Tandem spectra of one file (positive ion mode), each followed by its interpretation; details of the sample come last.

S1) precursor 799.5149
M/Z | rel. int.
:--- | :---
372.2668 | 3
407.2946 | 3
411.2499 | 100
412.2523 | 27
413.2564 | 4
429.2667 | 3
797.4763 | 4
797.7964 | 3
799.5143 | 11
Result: Tentative composition C48H72NaO8+. tR 307 s.

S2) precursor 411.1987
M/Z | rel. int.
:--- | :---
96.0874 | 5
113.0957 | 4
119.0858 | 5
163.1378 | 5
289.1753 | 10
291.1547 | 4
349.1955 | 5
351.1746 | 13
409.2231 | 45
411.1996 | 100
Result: Tentative composition C19H32NaO8+. tR 309 s.

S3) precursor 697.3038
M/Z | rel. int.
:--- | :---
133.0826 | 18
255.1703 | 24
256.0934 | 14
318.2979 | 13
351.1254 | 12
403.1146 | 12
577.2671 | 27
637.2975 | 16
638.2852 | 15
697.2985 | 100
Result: Tentative composition C32H50NaO15+. This scan alone may not settle the call. tR 312 s.

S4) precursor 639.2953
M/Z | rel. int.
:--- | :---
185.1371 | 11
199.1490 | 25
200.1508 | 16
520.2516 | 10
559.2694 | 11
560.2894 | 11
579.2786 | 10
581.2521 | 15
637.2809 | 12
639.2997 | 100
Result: Tentative composition C30H48NaO13+. This scan alone may not settle the call. tR 317 s.

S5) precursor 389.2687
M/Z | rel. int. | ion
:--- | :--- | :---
145.1009 | 7 | C11H13+
147.1172 | 14 | C11H15+
245.1545 | 7 | C16H21O2+
307.2460 | 8 | 
325.2526 | 40 | C23H33O+
326.2550 | 12 | 
353.2477 | 19 | C24H33O2+
371.2579 | 100 | C24H35O3+
372.2602 | 25 | 
389.2692 | 12 | C24H37O4+ precursor
Result: Tentatively 3,12-Diketocholanic acid, CC(CCC(=O)O)C1CCC2C3CCC4CC(=O)CCC4(C)C3CC(=O)C12C or a related isomer (C24H36O4, [M+H]+). Likely class: Steroids and steroid derivatives. tR 307 s.
Chance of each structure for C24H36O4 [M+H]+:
  3,12-Diketocholanic acid, CC(CCC(=O)O)C1CCC2C3CCC4CC(=O)CCC4(C)C3CC(=O)C12C (0.32)
  7,12-Dioxo-5beta-cholan-24-oic acid, CC(CCC(=O)O)C1CCC2C3C(=O)CC4CCCCC4(C)C3CC(=O)C12C (0.05)
  none of these (0.63)

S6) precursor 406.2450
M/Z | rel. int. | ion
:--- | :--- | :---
93.0703 | 13 | C7H9+
107.0837 | 9 | 
149.1323 | 100 | C11H17+
150.1380 | 17 | 
207.1770 | 9 | 
267.1981 | 9 | 
269.1733 | 22 | C15H25O4+
270.1781 | 10 | 
329.1923 | 37 | 
330.1951 | 10 | 
Result: Tentative composition C19H36NO8+. This scan alone may not settle the call. tR 312 s.
Chance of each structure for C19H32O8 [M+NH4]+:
  icariside B5, CC1=CC(=O)CC(C)(C)C1(O)CCC(C)OC1OC(CO)C(O)C(O)C1O (0.06)
  Rehmaionoside C, CC(=O)C=CC1(O)C(C)(C)CCCC1(C)OC1OC(CO)C(O)C(O)C1O (0.04)
  none of these (0.90)

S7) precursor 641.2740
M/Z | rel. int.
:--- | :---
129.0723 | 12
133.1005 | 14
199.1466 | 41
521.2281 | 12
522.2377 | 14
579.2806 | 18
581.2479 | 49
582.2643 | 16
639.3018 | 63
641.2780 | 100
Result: Tentative composition C29H46NaO14+. This scan alone may not settle the call. tR 316 s.

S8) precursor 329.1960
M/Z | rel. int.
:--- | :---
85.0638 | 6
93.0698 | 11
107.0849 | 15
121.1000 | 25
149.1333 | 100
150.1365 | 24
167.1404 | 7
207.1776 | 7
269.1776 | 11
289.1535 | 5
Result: Composition C17H29O6+; not identified further. This scan alone may not settle the call. tR 313 s.

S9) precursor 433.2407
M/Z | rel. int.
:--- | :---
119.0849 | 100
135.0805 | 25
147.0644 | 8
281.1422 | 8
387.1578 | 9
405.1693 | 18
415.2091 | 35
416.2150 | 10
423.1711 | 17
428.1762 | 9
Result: Small ions: 135.0805 C9H11O+, 119.0849 C9H11+. tR 310 s.

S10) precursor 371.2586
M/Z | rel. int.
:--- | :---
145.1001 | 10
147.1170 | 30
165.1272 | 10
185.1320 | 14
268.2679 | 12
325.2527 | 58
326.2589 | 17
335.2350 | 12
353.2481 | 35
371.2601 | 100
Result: Losses from the precursor: H2O to 353.2481, CH2O2 to 325.2527. Ranked ion formulas (unconfirmed): C24H35O3+ (60% of fragment height). Under C24H35O3+: peaks explained: 353.2481 C24H33O2+, 335.2350 C24H31O+, 325.2527 C23H33O+, 185.1320 C14H17+, 165.1272 C11H17O+, 147.1170 C11H15+, 145.1001 C11H13+. tR 307 s.

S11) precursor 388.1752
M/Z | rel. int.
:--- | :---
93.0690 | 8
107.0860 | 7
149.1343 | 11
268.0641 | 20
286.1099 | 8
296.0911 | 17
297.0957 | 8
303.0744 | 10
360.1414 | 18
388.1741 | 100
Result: Tentative composition C21H26NO6+. tR 311 s.

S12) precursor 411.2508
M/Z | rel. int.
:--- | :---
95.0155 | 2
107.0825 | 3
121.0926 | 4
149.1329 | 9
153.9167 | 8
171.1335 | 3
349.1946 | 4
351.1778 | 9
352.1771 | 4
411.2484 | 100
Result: Tentative composition C24H36NaO4+. tR 307 s.

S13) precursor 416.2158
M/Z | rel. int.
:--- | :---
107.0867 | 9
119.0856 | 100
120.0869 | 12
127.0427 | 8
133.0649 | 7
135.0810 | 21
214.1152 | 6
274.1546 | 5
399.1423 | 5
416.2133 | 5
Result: Small ions: 135.0810 C9H11O+, 119.0856 C9H11+. tR 312 s.

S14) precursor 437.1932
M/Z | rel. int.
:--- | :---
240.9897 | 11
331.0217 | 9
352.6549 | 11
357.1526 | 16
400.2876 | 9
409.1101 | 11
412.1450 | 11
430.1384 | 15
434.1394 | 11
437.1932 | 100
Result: Tentative composition C24H30NaO6+. This scan alone may not settle the call. tR 311 s.

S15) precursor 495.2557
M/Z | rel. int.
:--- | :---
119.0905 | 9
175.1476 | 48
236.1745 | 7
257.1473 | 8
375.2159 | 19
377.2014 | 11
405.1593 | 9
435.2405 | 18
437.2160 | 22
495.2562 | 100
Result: Tentative composition C24H40NaO9+. This scan alone may not settle the call. tR 319 s.

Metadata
Sample origin: Homo sapiens
Acquired on: maXis impact HD
This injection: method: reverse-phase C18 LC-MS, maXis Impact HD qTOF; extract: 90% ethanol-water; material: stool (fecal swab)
Data set: American Gut Phase 1 - Metabolomics
